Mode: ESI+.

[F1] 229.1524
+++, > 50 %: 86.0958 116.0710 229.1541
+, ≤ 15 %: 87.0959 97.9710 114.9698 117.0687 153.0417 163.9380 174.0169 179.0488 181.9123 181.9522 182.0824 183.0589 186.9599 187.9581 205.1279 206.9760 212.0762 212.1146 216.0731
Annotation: By mass alone: 86.0958 C5H12N+. No formula scored well. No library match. RT 1.7 min.

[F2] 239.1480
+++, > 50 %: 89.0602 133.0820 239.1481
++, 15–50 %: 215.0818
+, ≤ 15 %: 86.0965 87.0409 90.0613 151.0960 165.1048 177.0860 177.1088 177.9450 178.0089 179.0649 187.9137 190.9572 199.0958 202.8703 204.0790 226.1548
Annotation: [M+H]+ of C10H22O6; best candidate, uncertain: pentaethylene glycol, OCCOCCOCCOCCOCCO. RT 1.7 min.
Possible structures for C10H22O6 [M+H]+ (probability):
- 0.56 pentaethylene glycol, OCCOCCOCCOCCOCCO
- 0.44 none of these
Peaks:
- 89.0602 = C4H9O2+ loss of C6H14O4
- 151.0960 = C6H15O4+ loss of C4H8O2
- 239.1481 = precursor

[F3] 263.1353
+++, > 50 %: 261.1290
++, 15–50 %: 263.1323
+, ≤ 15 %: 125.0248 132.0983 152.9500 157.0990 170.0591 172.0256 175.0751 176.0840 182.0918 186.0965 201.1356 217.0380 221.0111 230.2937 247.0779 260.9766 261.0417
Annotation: Best ion formula, uncertain: C12H20N2NaO3+. Another ion of the same compound would help confirm this. RT 1.8 min.

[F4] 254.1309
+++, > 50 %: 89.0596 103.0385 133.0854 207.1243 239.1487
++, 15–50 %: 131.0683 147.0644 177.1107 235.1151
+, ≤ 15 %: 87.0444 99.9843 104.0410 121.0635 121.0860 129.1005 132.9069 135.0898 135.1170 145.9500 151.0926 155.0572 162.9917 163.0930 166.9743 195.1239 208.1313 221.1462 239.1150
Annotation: No formula scored well. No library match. RT 1.8 min.

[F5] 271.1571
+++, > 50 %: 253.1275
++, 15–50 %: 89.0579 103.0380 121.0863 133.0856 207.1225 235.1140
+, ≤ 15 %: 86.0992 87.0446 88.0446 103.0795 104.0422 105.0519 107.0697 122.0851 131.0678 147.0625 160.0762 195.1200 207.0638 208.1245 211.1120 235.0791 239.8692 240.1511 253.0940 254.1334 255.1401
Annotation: By mass alone: 121.0863 C5H13O3+. No formula scored well. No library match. RT 1.8 min.

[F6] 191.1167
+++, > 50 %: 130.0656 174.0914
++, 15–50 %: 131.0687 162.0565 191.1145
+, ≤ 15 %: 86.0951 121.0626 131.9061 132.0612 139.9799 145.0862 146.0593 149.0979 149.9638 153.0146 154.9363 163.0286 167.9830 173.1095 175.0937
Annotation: [M+H]+ of C11H14N2O; best candidate, uncertain: Tryptophanol, NC(CO)Cc1c[nH]c2ccccc12. Likely class: Indoles and derivatives. This scan alone may not settle the call. RT 1.9 min.
Possible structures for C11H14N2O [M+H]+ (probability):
- 0.55 Tryptophanol, NC(CO)Cc1c[nH]c2ccccc12
- 0.45 none of these
Peaks:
- 86.0951 = C5H12N+ loss of C6H3NO
- 130.0656 = C9H8N+ loss of C2H7NO
- 146.0593 = C9H8NO+ loss of C2H7N
- 174.0914 = C11H12NO+ loss of NH3

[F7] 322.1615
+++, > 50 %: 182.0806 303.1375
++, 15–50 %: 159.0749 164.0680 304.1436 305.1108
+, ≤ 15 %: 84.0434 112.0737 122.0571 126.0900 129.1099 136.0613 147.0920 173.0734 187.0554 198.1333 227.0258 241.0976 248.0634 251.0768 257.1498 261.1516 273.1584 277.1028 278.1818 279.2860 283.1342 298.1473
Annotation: Losses from the precursor: C2H7N to 277.1028. By mass alone: 159.0749 C6H11N2O3+, 84.0434 C4H6NO+. No formula scored well. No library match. RT 2.0 min.

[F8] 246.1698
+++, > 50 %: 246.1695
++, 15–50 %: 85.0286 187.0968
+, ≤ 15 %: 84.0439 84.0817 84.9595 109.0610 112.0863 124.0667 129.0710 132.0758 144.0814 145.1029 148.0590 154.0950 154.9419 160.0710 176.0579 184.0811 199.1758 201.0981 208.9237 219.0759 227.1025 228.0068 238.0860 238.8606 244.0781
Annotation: Best ion formula, uncertain: C12H24NO4+. RT 2.0 min.

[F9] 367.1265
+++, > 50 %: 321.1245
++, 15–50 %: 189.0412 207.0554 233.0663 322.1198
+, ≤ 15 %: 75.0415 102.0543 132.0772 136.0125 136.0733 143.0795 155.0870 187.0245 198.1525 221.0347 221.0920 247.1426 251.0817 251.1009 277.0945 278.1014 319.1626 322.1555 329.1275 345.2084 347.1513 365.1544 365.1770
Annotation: Best ion formula, uncertain: C18H18F3N2O3+. This scan alone may not settle the call. RT 2.1 min.

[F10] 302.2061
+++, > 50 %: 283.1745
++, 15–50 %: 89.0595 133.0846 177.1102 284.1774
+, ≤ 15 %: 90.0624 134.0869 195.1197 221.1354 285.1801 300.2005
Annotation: Reads as magnesium adduct ion (MgC16H31O2Na+). RT 2.1 min.

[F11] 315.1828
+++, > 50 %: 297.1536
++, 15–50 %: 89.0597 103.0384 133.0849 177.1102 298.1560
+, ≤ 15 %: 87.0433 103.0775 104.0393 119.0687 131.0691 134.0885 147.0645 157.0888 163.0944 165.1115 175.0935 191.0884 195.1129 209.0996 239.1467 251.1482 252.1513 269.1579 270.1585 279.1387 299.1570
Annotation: Reads as magnesium adduct ion (MgC15H31O3S+). RT 2.2 min.

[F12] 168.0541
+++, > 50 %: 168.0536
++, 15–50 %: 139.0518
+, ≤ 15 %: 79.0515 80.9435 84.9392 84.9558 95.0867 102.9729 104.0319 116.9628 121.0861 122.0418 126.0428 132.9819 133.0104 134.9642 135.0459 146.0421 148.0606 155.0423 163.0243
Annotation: Losses from the precursor: C2H2O to 126.0428. By mass alone: 121.0861 C5H13O3+. No formula scored well. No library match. RT 2.2 min.

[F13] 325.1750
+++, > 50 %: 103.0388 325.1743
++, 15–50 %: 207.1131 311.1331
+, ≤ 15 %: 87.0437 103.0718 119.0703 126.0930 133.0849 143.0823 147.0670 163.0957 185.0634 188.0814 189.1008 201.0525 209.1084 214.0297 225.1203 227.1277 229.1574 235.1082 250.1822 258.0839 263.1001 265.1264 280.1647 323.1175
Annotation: C16H25N2O5+; most likely C16H24N2O5 as [M+H]+. No structure assigned. This scan alone may not settle the call. RT 2.2 min.
Peaks:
- 87.0437 = C4H7O2+
- 103.0388 = C4H7O3+
- 119.0703 = C5H11O3+
- 133.0849 = C6H13O3+ loss of C10H12N2O2
- 163.0957 = C7H15O4+ loss of C9H10N2O
- 189.1008 = C11H13N2O+ loss of C5H12O4
- 207.1131 = C11H15N2O2+ loss of C5H10O3
- 227.1277 = C12H19O4+ loss of C4H6N2O
- 235.1082 = C12H15N2O3+ loss of C4H10O2
- 263.1001 = C13H15N2O4+ loss of C3H10O
- 325.1743 = precursor

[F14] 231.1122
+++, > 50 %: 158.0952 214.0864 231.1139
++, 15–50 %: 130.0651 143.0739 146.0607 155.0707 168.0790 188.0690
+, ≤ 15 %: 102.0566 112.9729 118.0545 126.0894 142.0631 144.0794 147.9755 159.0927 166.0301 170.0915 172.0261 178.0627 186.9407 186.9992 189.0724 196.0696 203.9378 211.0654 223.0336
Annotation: By mass alone: 158.0952 C11H12N+, 130.0651 C9H8N+. No formula scored well. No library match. RT 2.2 min.

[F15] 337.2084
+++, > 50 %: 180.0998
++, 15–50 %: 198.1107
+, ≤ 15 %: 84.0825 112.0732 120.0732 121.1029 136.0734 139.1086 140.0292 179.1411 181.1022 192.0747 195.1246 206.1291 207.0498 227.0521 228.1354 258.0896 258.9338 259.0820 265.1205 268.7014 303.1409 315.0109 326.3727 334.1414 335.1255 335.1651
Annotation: Best ion formula, uncertain: C16H30N2NaO4+. RT 2.3 min.
Peaks:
- 180.0998 = C8H15NNaO2+ loss of C8H15NO2
- 198.1107 = C10H16NO3+ loss of C6H14NNaO

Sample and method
Species: Homo sapiens
Acquired on: maXis impact HD
Run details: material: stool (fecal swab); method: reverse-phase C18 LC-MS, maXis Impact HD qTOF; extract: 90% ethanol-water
Project: American Gut Phase 1 - Metabolomics
Accession: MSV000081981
